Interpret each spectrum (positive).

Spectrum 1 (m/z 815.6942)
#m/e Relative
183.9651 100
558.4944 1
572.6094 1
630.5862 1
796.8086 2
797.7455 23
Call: Best ion formula, uncertain: C47H96N2O6P+. This scan alone may not settle the call. tR 4163 s.

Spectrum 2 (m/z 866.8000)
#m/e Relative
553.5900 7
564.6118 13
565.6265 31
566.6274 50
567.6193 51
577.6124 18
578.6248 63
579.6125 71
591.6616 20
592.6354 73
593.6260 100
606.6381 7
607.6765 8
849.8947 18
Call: Best ion formula, uncertain: C54H106NO6+. What was isolated is the M+2 isotope of that ion. tR 4259 s.

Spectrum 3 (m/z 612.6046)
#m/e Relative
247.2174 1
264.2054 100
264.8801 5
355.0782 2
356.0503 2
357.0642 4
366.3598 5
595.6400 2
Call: Best ion formula, uncertain: C42H78NO+. Another ion of the same compound would help confirm this. Much of the strong signal is not assigned to this ion. tR 3728 s.

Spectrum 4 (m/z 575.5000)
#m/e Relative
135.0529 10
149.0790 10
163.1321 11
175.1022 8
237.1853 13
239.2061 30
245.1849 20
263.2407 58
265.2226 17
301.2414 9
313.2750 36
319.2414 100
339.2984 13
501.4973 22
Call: Best ion formula, uncertain: C37H67O4+. Much of the strong signal is not assigned to this ion. tR 4256 s.

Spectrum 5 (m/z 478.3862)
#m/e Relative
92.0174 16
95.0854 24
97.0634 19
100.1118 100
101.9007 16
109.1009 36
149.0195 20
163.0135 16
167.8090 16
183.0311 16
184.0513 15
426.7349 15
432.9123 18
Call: Best ion formula, uncertain: C29H52NO4+. tR 3757 s.

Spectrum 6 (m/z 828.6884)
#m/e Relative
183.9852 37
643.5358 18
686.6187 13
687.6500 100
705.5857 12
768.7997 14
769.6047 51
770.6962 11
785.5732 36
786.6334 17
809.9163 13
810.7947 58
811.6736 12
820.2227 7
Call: A weak lead: HexCer 42:0;O4, C48H95NO10, [M+H-H2O]+. tR 3664 s.

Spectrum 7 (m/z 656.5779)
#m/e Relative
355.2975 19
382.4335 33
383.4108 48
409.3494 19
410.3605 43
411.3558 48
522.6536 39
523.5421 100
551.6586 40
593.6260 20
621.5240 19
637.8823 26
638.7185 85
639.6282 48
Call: Main product ions: 523.5421 C35H71O2+, 410.3605 C25H48NO3+, 355.2975 C25H39O+. Best ion formula, uncertain: C39H78NO6+. tR 3640 s.

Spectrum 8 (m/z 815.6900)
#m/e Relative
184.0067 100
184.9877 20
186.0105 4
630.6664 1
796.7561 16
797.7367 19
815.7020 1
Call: Best ion formula, uncertain: C47H96N2O6P+. tR 3686 s.

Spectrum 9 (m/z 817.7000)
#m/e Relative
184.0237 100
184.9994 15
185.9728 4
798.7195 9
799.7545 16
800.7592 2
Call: Best ion formula, uncertain: C47H96N2O6P+. What was isolated is the M+2 isotope of that ion. tR 3990 s.

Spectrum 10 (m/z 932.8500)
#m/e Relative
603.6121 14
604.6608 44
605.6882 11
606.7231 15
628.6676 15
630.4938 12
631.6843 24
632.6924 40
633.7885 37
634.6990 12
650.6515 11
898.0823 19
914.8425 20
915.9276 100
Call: Precursor loses H2O to 914.8425. Best ion formula, uncertain: C59H112NO6+. What was isolated is the M+2 isotope of that ion. tR 4249 s.

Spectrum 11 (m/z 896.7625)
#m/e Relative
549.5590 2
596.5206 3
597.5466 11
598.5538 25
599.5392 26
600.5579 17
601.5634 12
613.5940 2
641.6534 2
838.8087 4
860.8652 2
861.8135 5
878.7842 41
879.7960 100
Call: Best ion formula, uncertain: C57H102NO6+. This scan alone may not settle the call. Much of the strong signal is not assigned to this ion. tR 4047 s.

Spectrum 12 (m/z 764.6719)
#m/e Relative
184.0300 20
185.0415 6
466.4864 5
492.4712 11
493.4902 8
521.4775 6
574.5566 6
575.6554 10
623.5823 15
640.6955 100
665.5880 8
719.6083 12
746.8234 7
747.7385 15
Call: Best ion formula, uncertain: C47H90NO6+. tR 3904 s.

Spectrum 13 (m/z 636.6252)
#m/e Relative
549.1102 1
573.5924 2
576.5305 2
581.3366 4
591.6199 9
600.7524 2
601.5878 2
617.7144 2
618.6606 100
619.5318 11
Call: Best ion formula, uncertain: C41H82NO3+. Much of the strong signal is not assigned to this ion. tR 3805 s.

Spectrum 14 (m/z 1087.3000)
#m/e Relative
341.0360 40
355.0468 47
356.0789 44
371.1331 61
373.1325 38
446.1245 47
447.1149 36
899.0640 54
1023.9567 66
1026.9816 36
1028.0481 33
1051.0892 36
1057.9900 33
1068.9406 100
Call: Fragment formulas: 373.1325 C13H25O12+, 371.1331 C17H23O9+, 355.0468 C9H16NaO13+. Best ion formula, uncertain: C52H56NaO24+. tR 3713 s.

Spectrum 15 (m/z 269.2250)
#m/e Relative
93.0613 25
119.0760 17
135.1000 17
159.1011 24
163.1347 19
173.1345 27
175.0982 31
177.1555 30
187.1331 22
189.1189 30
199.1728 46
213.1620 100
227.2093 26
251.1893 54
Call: Precursor loses C4H8 to 213.1620. Best ion formula, uncertain: C20H29+. Much of the strong signal is not assigned to this ion. tR 3738 s.

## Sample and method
Species: Mus musculus
Acquired on: LTQ Orbitrap Velos
Run details: method: lipidomics LC-MS/MS positive mode, LTQ Orbitrap Velos; time: 1 days; treatment: mock infection (PBS); material: lung
Dataset: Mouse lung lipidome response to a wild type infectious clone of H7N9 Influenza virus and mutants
